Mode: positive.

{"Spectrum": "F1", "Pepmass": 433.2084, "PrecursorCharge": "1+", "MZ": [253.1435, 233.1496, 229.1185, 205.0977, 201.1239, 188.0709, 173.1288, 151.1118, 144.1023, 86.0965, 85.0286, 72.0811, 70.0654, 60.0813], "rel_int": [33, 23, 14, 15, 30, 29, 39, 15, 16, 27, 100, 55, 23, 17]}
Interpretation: [M+H]+ of C21H28N4O6; a weak lead is CC(C)C(N)C(=O)NC(CCC(=O)O)C(=O)NC(Cc1c[nH]c2ccccc12)C(=O)O or something close to it. Elutes at 160 s.
Assigned peaks: 253.1435: C14H21O4+; 233.1496: C10H21N2O4+; 229.1185: C10H17N2O4+; 205.0977: C11H13N2O2+; 201.1239: C9H17N2O3+; 188.0709: C11H10NO2+; 173.1288: C8H17N2O2+; 151.1118: C10H15O+; 144.1023: C7H14NO2+; 86.0965: C5H12N+; 85.0286: C4H5O2+; 72.0811: C4H10N+; 70.0654: C4H8N+; 60.0813: C3H10N+
Structure candidates for C21H28N4O6 [M+H]+, most likely first: CC(C)C(N)C(=O)NC(CCC(=O)O)C(=O)NC(Cc1c[nH]c2ccccc12)C(=O)O: 0.14; other: 0.86

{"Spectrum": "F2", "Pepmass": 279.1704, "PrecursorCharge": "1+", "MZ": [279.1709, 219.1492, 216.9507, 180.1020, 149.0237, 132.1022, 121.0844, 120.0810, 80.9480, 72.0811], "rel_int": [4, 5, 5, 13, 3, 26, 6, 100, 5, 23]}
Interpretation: Ion C15H23N2O3+, likely [M+H]+ of C15H22N2O3; structure open. Elutes at 166 s.
Assigned peaks: 279.1709: C15H23N2O3+ (precursor); 219.1492: C13H19N2O+; 180.1020: C10H14NO2+; 132.1022: C6H14NO2+; 120.0810: C8H10N+; 72.0811: C4H10N+
Structure candidates for C15H22N2O3 [M+H]+, most likely first: COC(=O)C(Cc1ccccc1)NC(=O)C(N)C(C)C: 0.20; other: 0.80

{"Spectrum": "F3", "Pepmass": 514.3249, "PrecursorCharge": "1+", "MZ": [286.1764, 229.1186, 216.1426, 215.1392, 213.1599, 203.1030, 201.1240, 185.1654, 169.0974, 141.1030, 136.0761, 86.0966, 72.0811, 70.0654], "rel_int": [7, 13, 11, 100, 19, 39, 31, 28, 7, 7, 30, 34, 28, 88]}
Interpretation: Fragments with one fitting formula: 169.0974 C8H13N2O2+, 141.1030 C7H13N2O+, 136.0761 C8H10NO+, 86.0966 C5H12N+, 72.0811 C4H10N+, 70.0654 C4H8N+. Possible markers: 136.0761 (tyrosine immonium), 86.0966 (leucine or isoleucine immonium), 70.0654 (proline immonium). No formula scored well. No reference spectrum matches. Elutes at 147 s.

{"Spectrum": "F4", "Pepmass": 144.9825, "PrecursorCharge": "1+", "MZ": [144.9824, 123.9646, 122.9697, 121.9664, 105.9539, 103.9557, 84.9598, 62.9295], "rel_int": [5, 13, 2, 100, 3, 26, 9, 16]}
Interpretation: Reads as inorganic or metal-containing ion. Elutes at 156 s.

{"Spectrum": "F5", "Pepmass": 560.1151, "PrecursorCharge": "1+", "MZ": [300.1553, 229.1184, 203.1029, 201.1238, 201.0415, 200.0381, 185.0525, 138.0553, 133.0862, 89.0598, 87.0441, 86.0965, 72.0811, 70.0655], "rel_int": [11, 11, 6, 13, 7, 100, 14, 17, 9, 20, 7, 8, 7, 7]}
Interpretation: Tentative composition C22H24F2N3O10S+. Elutes at 158 s.
Assigned peaks: 203.1029: C8H15N2O4+; 201.1238: C9H17N2O3+; 185.0525: C8H7F2N2O+; 138.0553: C7H8NO2+; 133.0862: C6H13O3+; 89.0598: C4H9O2+; 87.0441: C4H7O2+; 86.0965: C5H12N+; 72.0811: C4H10N+; 70.0655: C4H8N+
Structure candidates for C22H23F2N3O10S [M+H]+, most likely first: COc1ccnc(CS(=O)c2nc3ccc(OC(F)F)cc3n2C2OC(C(=O)O)C(O)C(O)C2O)c1OC (in silico): 0.17; other: 0.83

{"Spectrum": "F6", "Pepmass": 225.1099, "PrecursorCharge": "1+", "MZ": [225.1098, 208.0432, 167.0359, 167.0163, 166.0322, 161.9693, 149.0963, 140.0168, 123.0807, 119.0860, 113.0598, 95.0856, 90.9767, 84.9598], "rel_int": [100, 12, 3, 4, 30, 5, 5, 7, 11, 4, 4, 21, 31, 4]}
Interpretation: Composition C10H18NaO4+; not identified further. This ion alone may not settle the call. Elutes at 141 s.

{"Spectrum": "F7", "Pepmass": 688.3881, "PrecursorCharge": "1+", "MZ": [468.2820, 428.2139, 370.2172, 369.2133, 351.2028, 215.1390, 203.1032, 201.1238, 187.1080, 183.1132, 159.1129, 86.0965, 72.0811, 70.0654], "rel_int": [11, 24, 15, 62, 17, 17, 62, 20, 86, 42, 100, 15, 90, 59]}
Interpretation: Fragments with one fitting formula: 159.1129 C7H15N2O2+, 86.0965 C5H12N+, 72.0811 C4H10N+, 70.0654 C4H8N+. Possible markers: 70.0654 (proline immonium). No formula scored well. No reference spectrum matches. Elutes at 148 s.

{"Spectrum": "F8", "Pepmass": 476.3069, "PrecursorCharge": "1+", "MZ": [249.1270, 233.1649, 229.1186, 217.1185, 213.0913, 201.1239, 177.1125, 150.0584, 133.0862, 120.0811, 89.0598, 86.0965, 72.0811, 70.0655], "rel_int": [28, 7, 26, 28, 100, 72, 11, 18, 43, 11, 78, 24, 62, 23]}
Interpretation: Tentative composition C20H46NO11+. Elutes at 156 s.
Assigned peaks: 249.1270: C18H17O+; 213.0913: C14H13O2+; 177.1125: C8H17O4+; 133.0862: C6H13O3+; 89.0598: C4H9O2+

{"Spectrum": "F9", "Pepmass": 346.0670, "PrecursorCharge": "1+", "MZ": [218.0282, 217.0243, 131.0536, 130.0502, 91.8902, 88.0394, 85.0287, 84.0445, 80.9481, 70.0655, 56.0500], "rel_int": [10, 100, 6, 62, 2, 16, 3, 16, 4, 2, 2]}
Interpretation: Neutral losses: C5H7NO3 to 217.0243. Ranked ion formulas (unconfirmed): C15H12N3O7+ (74% of fragment height). The first would be C15H11N3O7 as [M+H]+. If C15H12N3O7+: fragment formulas: 88.0394 C3H6NO2+, 84.0445 C4H6NO+. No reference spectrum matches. Elutes at 173 s.

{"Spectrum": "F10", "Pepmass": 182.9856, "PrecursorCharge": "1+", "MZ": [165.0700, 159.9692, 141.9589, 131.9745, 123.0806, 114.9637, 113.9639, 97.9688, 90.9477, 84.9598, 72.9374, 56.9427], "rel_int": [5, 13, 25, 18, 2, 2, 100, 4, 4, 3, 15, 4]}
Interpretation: Reads as inorganic or metal-containing ion. Elutes at 173 s.

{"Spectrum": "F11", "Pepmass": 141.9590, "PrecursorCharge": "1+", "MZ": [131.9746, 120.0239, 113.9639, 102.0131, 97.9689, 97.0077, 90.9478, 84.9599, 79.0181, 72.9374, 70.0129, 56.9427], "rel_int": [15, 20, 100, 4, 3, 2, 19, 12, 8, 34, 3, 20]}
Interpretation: Reads as inorganic or metal-containing ion. Elutes at 150 s.

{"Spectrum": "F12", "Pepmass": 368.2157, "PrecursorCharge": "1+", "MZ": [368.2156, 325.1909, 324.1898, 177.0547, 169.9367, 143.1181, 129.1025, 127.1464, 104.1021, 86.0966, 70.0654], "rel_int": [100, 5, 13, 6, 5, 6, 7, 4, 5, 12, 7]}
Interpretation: Tentative composition C16H31N3NaO5+. This scan alone may not settle the call. Elutes at 165 s.
Assigned peaks: 368.2156: C16H31N3NaO5+ (precursor); 324.1898: C14H27N3NaO4+; 177.0547: C10H9O3+; 143.1181: C7H15N2O+; 129.1025: C6H13N2O+; 86.0966: C5H12N+; 70.0654: C4H8N+

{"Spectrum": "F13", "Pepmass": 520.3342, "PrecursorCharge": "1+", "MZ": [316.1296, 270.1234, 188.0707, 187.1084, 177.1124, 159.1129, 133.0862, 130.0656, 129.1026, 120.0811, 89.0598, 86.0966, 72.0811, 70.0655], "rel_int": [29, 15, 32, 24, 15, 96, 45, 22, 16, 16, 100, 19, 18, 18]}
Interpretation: Tentative composition C22H50NO12+. This scan alone may not settle the call. Elutes at 161 s.
Assigned peaks: 188.0707: C11H10NO2+; 177.1124: C8H17O4+; 133.0862: C6H13O3+; 89.0598: C4H9O2+

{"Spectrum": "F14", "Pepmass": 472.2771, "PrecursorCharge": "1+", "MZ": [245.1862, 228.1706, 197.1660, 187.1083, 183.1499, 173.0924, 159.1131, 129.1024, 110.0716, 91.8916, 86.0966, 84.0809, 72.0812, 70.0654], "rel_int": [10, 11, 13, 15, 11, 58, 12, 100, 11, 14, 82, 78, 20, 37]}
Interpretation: Ion C21H38N5O7+, likely [M+H]+ of C21H37N5O7; structure open. This scan alone may not settle the call. Elutes at 144 s.
Assigned peaks: 245.1862: C12H25N2O3+; 228.1706: C11H22N3O2+; 197.1660: C11H21N2O+; 187.1083: C8H15N2O3+; 183.1499: C10H19N2O+; 173.0924: C7H13N2O3+; 159.1131: C7H15N2O2+; 129.1024: C6H13N2O+; 110.0716: C5H8N3+; 86.0966: C5H12N+; 84.0809: C5H10N+; 72.0812: C4H10N+; 70.0654: C4H8N+

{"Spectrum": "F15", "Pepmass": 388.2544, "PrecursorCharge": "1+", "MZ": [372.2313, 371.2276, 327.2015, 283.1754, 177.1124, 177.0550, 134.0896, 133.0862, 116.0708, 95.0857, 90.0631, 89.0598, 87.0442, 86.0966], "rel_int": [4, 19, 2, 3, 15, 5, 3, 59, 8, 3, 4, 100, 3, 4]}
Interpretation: [M+NH4]+ of C16H34O9, probably Octaethylene glycol, OCCOCCOCCOCCOCCOCCOCCOCCO. Elutes at 143 s.
Assigned peaks: 371.2276: C16H35O9+; 177.1124: C8H17O4+; 177.0550: C10H9O3+; 133.0862: C6H13O3+; 89.0598: C4H9O2+
Structure candidates for C16H34O9 [M+NH4]+, most likely first: Octaethylene glycol, OCCOCCOCCOCCOCCOCCOCCOCCO: 0.88; other: 0.12

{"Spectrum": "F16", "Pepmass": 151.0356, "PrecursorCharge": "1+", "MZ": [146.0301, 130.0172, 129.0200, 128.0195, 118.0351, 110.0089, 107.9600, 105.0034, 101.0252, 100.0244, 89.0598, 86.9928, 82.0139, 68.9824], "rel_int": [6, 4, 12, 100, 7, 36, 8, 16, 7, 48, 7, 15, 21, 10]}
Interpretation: Probably not a sample metabolite as such: magnesium adduct ion, MgC5H7N2O2+. Elutes at 157 s.

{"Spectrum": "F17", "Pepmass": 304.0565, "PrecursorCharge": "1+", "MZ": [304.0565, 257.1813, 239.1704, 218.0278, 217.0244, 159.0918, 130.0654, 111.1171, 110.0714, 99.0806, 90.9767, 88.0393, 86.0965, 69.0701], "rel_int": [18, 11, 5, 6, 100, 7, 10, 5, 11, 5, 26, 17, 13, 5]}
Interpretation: Fragments with one fitting formula: 130.0654 C9H8N+, 88.0393 C3H6NO2+, 86.0965 C5H12N+. Ranked ion formulas (unconfirmed): C13H10N3O6+ (41% of fragment height). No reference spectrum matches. Elutes at 149 s.

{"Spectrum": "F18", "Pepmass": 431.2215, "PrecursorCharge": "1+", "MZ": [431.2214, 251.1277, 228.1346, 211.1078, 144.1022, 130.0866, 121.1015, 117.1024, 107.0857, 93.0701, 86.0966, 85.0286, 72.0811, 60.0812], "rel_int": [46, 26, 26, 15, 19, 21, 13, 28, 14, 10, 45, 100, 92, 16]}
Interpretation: Fragments with one fitting formula: 144.1022 C7H14NO2+, 130.0866 C6H12NO2+, 121.1015 C9H13+, 117.1024 C5H13N2O+, 107.0857 C8H11+, 93.0701 C7H9+, 86.0966 C5H12N+, 85.0286 C4H5O2+, 72.0811 C4H10N+, 60.0812 C3H10N+. Possible markers: 86.0966 (leucine or isoleucine immonium), 85.0286 (the acylcarnitine marker). Ranked ion formulas (unconfirmed): C20H35N2O6S+ (94% of fragment height). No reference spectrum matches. Elutes at 155 s.

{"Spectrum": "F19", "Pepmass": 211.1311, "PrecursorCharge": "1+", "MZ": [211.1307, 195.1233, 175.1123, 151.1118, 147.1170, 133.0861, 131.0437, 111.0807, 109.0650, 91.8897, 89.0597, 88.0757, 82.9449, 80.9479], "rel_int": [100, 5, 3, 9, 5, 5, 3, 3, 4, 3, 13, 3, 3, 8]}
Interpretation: Fragments with one fitting formula: 151.1118 C10H15O+, 147.1170 C11H15+, 133.0861 C6H13O3+, 89.0597 C4H9O2+, 88.0757 C4H10NO+. Possible markers: 133.0861 (polyethylene glycol unit), 89.0597 (polyethylene glycol unit). No formula scored well. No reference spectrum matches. Elutes at 159 s.

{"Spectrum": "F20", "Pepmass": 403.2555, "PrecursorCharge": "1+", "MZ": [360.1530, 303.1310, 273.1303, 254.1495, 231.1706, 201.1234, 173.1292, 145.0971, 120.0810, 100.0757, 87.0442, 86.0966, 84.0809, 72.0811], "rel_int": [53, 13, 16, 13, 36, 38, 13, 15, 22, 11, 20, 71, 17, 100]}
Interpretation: Ion C18H35N4O6+, likely [M+H]+ of C18H34N4O6; structure open. This scan alone may not settle the call. Elutes at 139 s.
Assigned peaks: 303.1310: C11H19N4O6+; 254.1495: C12H20N3O3+; 231.1706: C11H23N2O3+; 201.1234: C9H17N2O3+; 173.1292: C8H17N2O2+; 145.0971: C6H13N2O2+; 120.0810: C8H10N+; 100.0757: C5H10NO+; 87.0442: C4H7O2+; 86.0966: C5H12N+; 84.0809: C5H10N+; 72.0811: C4H10N+

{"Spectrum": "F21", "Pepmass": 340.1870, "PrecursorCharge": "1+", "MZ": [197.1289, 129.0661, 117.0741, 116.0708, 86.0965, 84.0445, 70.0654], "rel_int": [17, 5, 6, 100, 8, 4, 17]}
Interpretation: [M+H]+ of C16H25N3O5; a weak lead is CCC(C)C(NC(=O)C1CCC(=O)N1)C(=O)N1CCCC1C(=O)O or something close to it. Elutes at 158 s.
Assigned peaks: 197.1289: C10H17N2O2+; 129.0661: C5H9N2O2+; 116.0708: C5H10NO2+; 86.0965: C5H12N+; 70.0654: C4H8N+
Structure candidates for C16H25N3O5 [M+H]+, most likely first: CCC(C)C(NC(=O)C1CCC(=O)N1)C(=O)N1CCCC1C(=O)O: 0.60; CC(C)CC(NC(=O)C1CCC(=O)N1)C(=O)N1CCCC1C(=O)O: 0.11; other: 0.29

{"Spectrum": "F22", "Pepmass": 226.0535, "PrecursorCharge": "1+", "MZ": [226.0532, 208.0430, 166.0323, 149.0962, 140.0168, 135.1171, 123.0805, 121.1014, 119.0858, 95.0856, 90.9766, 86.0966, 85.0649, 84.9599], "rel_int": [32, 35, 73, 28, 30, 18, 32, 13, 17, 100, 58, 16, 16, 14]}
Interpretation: Ion C10H12NO3S+, likely [M+H]+ of C10H11NO3S; structure open. This scan alone may not settle the call. Elutes at 145 s.
Assigned peaks: 226.0532: C10H12NO3S+ (precursor); 208.0430: C10H10NO2S+; 166.0323: C8H8NOS+; 140.0168: C6H6NOS+; 123.0805: C8H11O+; 119.0858: C9H11+; 95.0856: C7H11+; 85.0649: C5H9O+

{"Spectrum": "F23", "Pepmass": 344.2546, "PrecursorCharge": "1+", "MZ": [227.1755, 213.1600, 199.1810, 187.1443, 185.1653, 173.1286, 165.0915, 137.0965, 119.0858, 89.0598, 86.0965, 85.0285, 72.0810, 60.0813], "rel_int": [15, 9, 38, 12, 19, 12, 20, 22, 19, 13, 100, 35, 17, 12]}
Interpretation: [M+H]+ of C17H33N3O4; a weak lead is Leu-Ile-Val, CCC(C)C(NC(=O)C(N)CC(C)C)C(=O)NC(C(=O)O)C(C)C or something close to it. Elutes at 163 s.
Assigned peaks: 227.1755: C12H23N2O2+; 213.1600: C11H21N2O2+; 199.1810: C11H23N2O+; 187.1443: C9H19N2O2+; 185.1653: C10H21N2O+; 173.1286: C8H17N2O2+; 165.0915: C10H13O2+; 137.0965: C9H13O+; 119.0858: C9H11+; 86.0965: C5H12N+; 85.0285: C4H5O2+; 72.0810: C4H10N+; 60.0813: C3H10N+
Structure candidates for C17H33N3O4 [M+H]+, most likely first: Ile-Leu-Val, CCC(C)C(N)C(=O)NC(CC(C)C)C(=O)NC(C(=O)O)C(C)C: 0.07; Leu-Leu-Val, CC(C)CC(N)C(=O)NC(CC(C)C)C(=O)NC(C(=O)O)C(C)C: 0.06; Ile-Ile-Val, CCC(C)C(N)C(=O)NC(C(=O)NC(C(=O)O)C(C)C)C(C)CC: 0.05; Leu-Ile-Val, CCC(C)C(NC(=O)C(N)CC(C)C)C(=O)NC(C(=O)O)C(C)C: 0.05; other: 0.77

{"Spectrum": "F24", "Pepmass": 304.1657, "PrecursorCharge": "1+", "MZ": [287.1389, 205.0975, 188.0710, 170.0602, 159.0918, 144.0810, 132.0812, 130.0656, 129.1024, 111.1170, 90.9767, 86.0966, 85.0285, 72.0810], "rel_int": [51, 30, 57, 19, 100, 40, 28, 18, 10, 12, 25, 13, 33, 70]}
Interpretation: [M+H]+ of C16H21N3O3; probably Val-trp, CC(C)C(N)C(=O)NC(Cc1c[nH]c2ccccc12)C(=O)O or a near isomer. Elutes at 141 s.
Assigned peaks: 287.1389: C16H19N2O3+; 205.0975: C11H13N2O2+; 188.0710: C11H10NO2+; 170.0602: C11H8NO+; 159.0918: C10H11N2+; 144.0810: C10H10N+; 132.0812: C9H10N+; 130.0656: C9H8N+; 129.1024: C6H13N2O+; 111.1170: C8H15+; 86.0966: C5H12N+; 85.0285: C4H5O2+; 72.0810: C4H10N+
Structure candidates for C16H21N3O3 [M+H]+, most likely first: Val-trp, CC(C)C(N)C(=O)NC(Cc1c[nH]c2ccccc12)C(=O)O: 0.72; tryptophylvaline, CC(C)C(NC(=O)C(N)Cc1c[nH]c2ccccc12)C(=O)O: 0.04; 2-(2-aminopentanoylamino)-3-(1H-indol-3-yl)propanoic acid, CCCC(N)C(=O)NC(Cc1c[nH]c2ccccc12)C(=O)O: 0.03; other: 0.21

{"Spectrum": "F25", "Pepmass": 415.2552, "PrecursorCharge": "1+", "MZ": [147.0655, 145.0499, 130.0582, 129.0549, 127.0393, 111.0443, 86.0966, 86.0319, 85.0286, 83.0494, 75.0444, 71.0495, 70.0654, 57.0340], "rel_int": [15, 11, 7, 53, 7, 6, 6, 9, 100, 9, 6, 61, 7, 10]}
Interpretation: Ion C19H35N4O6+, likely [M+H]+ of C19H34N4O6; structure open. This scan alone may not settle the call. Elutes at 151 s.
Assigned peaks: 147.0655: C6H11O4+; 145.0499: C6H9O4+; 129.0549: C6H9O3+; 127.0393: C6H7O3+; 111.0443: C6H7O2+; 86.0966: C5H12N+; 85.0286: C4H5O2+; 83.0494: C5H7O+; 75.0444: C3H7O2+; 71.0495: C4H7O+; 70.0654: C4H8N+; 57.0340: C3H5O+

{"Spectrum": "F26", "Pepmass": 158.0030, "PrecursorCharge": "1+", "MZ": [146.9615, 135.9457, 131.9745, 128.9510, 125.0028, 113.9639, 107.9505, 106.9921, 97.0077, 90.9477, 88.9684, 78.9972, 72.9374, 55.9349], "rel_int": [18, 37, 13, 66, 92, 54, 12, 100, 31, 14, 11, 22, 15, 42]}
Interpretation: Probably not a sample metabolite as such: iron adduct ion, FeC5H10O2+. This scan alone may not settle the call. Elutes at 139 s.

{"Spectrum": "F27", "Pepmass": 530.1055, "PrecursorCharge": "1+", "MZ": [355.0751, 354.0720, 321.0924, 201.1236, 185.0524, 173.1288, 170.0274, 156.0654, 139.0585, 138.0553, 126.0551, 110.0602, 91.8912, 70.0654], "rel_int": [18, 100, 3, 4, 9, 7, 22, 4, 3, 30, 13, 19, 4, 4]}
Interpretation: Fragments with one fitting formula: 173.1288 C8H17N2O2+, 138.0553 C7H8NO2+, 126.0551 C6H8NO2+, 110.0602 C6H8NO+. No formula scored well. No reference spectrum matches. Elutes at 171 s.

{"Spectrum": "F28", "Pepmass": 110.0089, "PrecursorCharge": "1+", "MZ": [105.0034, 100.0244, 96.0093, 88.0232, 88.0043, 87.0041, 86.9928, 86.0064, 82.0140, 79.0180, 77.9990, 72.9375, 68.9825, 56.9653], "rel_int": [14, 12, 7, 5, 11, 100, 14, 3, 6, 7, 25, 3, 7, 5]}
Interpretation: Probably not a sample metabolite as such: magnesium adduct ion, MgC3H4NO2+. Elutes at 142 s.

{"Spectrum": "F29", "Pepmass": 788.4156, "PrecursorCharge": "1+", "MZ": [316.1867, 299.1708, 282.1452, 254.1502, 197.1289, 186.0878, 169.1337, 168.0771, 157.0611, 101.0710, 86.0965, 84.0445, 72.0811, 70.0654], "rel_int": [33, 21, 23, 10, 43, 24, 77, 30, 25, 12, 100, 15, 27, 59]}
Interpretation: Tentative composition C33H58N9O13+. Elutes at 145 s.
Assigned peaks: 316.1867: C14H26N3O5+; 299.1708: C12H27O8+; 282.1452: C13H20N3O4+; 254.1502: C12H20N3O3+; 197.1289: C10H17N2O2+; 186.0878: C7H12N3O3+; 169.1337: C9H17N2O+; 168.0771: C7H10N3O2+; 157.0611: C6H9N2O3+; 101.0710: C4H9N2O+; 86.0965: C5H12N+; 84.0445: C4H6NO+; 72.0811: C4H10N+; 70.0654: C4H8N+

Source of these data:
Sample origin: Homo sapiens
Acquired on: Q Exactive
Study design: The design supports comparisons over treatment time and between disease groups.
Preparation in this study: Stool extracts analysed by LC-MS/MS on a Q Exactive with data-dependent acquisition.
Material: feces
Clinical group: Crohn's disease
Time: week 0
Dataset: Untargeted Metabolomics Samples UCSD
